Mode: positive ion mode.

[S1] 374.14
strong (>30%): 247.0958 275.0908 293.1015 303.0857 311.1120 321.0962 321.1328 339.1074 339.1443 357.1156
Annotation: Likely calcium adduct ion: CaC16H29NO4Cl+. tR 161 s.

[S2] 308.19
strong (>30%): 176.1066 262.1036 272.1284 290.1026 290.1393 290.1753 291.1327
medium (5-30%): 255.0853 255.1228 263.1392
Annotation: Not annotated. tR 161 s.

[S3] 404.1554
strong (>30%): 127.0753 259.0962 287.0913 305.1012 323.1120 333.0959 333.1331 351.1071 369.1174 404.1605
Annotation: Small ions: 127.0753 C7H11O2+. tR 163 s.
